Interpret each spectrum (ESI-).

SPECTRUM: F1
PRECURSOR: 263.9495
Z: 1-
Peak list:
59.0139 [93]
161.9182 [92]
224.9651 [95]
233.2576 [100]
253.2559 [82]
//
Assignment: Reads as inorganic or metal-containing ion. This scan alone may not settle the call. Estimated probability 0.78. Observed at 21.6 min. Energy setting: 30.

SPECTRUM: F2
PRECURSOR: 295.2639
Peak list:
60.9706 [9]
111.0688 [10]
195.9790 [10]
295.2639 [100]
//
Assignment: Composition C19H35O2-; not identified further. This scan alone may not settle the call. Observed at 21.6 min. Energy setting: 30.

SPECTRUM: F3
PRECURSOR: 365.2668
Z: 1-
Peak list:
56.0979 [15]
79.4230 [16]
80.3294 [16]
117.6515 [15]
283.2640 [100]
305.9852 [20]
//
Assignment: Ion formula probably C20H38NaO4-. Another ion of the same compound would help confirm this. Estimated probability 0.72. Observed at 21.6 min. Energy setting: 30.
Fragment ions: m/z 283.2640 C18H35O2- (C2H3NaO2 lost)

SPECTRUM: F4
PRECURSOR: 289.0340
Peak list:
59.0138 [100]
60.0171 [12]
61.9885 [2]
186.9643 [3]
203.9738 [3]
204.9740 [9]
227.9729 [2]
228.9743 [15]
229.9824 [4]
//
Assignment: Ranked ion formulas (unconfirmed): C8H10N4O6P- (score 0.11, explains 38%). The spectrum may be mixed. Observed at 21.6 min. Energy setting: 30.

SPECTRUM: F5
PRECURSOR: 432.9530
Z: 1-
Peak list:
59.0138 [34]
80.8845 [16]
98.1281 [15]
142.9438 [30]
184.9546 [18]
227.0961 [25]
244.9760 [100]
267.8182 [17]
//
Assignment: Reads as inorganic or metal-containing ion. This scan alone may not settle the call. Estimated probability 0.78. Observed at 21.6 min. Energy setting: 30.

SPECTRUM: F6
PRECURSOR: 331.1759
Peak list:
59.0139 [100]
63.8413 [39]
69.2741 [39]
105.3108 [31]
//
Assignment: Ion formula probably C16H27O7-. This scan alone may not settle the call. Some main peaks are unassigned, so the spectrum may be mixed. Observed at 21.6 min. Energy setting: 30.

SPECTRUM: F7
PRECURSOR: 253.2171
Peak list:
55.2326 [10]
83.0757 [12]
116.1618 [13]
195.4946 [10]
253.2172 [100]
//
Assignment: Ion formula probably C16H29O2-. This scan alone may not settle the call. Observed at 21.6 min. Energy setting: 30.

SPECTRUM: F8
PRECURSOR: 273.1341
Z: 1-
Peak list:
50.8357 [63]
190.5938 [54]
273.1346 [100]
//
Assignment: Ion formula probably C13H21O6-. This scan alone may not settle the call. Some main peaks are unassigned, so the spectrum may be mixed. Observed at 21.6 min. Energy setting: 30.

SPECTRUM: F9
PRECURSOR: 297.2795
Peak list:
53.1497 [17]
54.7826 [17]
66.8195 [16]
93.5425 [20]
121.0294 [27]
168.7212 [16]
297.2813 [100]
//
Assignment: Composition C19H37O2-; not identified further. This scan alone may not settle the call. The spectrum may be mixed. Observed at 21.6 min. Energy setting: 30.

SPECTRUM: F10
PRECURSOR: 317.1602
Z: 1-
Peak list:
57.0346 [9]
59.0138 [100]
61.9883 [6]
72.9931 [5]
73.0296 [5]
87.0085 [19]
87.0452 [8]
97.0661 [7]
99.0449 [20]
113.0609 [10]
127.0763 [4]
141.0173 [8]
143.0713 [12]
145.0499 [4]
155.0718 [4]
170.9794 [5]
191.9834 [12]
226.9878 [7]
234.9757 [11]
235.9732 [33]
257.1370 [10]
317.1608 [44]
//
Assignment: Ion formula probably C15H25O7-. Estimated probability 0.84. Observed at 21.6 min. Energy setting: 30.
Fragment ions: m/z 317.1608 precursor; m/z 155.0718 C8H11O3- (C7H14O4 lost); m/z 143.0713 C7H11O3- (C8H14O4 lost); m/z 127.0763 C7H11O2- (C8H14O5 lost); m/z 113.0609 C6H9O2-; m/z 99.0449 C5H7O2-; m/z 97.0661 C6H9O-; m/z 87.0452 C4H7O2-; m/z 87.0085 C3H3O3-; m/z 73.0296 C3H5O2-; m/z 72.9931 C2HO3-; m/z 59.0138 C2H3O2-; m/z 57.0346 C3H5O-

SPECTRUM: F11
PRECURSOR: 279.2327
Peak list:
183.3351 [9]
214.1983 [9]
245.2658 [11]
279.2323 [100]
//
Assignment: Composition C18H31O2-; not identified further. This scan alone may not settle the call. Observed at 21.7 min. Energy setting: 30.

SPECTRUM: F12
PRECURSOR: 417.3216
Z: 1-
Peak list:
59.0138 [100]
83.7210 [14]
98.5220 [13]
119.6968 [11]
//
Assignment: Composition C23H45O6-; not identified further. This scan alone may not settle the call. Estimated probability 0.95. Observed at 21.7 min. Energy setting: 30.
Fragment ions: m/z 59.0138 C2H3O2-

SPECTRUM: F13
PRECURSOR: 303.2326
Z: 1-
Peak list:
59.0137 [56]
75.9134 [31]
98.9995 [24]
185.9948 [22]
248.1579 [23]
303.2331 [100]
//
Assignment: Composition C20H31O2-; not identified further. This scan alone may not settle the call. The spectrum may be mixed. Observed at 21.7 min. Energy setting: 30.

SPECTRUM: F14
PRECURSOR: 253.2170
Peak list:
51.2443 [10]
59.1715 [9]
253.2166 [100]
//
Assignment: Ion formula probably C16H29O2-. This scan alone may not settle the call. Observed at 21.7 min. Energy setting: 30.

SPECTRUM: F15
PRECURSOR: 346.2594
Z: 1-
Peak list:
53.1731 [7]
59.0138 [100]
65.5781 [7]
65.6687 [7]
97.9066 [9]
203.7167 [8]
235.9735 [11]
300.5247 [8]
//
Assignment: Composition C18H36NO5-; not identified further. Estimated probability 0.96. Observed at 21.7 min. Energy setting: 30.
Fragment ions: m/z 59.0138 C2H3O2-

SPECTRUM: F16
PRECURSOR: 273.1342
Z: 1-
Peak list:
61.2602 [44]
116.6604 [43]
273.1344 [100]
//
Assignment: Ion formula probably C13H21O6-. This scan alone may not settle the call. Observed at 21.7 min. Energy setting: 30.

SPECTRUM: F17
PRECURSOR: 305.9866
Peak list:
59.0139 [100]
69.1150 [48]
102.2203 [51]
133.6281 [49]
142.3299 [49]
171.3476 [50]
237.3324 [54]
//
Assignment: Reads as inorganic or metal-containing ion. This scan alone may not settle the call. Estimated probability 0.78. The spectrum may be mixed. Observed at 21.7 min. Energy setting: 30.

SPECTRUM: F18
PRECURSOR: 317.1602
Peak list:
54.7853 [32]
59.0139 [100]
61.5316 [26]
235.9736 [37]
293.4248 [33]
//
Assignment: Ion formula probably C15H25O7-. This scan alone may not settle the call. Some main peaks are unassigned, so the spectrum may be mixed. Observed at 21.7 min. Energy setting: 30.

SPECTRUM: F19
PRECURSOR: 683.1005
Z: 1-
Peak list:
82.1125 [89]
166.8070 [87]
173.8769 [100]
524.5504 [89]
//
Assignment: Reads as inorganic or metal-containing ion. Estimated probability 0.65. Observed at 21.7 min. Energy setting: 30.

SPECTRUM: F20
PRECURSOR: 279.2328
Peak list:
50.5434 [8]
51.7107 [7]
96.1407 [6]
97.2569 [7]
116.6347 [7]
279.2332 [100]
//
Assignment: Composition C18H31O2-; not identified further. This scan alone may not settle the call. Observed at 21.7 min. Energy setting: 30.

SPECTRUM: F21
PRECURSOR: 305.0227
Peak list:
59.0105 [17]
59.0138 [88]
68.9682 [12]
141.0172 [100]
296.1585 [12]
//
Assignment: Probably not a sample metabolite as such: salt cluster ion, C8H12O8Na3-. Estimated probability 0.96. The spectrum may be mixed. Observed at 21.8 min. Energy setting: 30.

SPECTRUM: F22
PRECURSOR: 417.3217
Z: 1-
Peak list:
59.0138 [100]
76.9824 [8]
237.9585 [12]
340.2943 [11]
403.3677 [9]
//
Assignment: Ion formula probably C23H45O6-. Estimated probability 0.85. Observed at 21.8 min. Energy setting: 30.
Fragment ions: m/z 59.0138 C2H3O2-

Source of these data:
Source: Caenorhabditis elegans
Mass spectrometer: Thermo Orbitrap ID-X Tribrid
Study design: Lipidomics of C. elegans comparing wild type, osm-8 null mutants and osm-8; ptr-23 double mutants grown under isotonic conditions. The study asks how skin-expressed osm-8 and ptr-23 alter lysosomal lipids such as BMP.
Time: day 1 adult
Method: negative mode lipidomics, C18
Material: whole worms (day 1 adults)
Medium: NGM plates with OP50, 51 mM NaCl
Genotype: wild type
Dataset: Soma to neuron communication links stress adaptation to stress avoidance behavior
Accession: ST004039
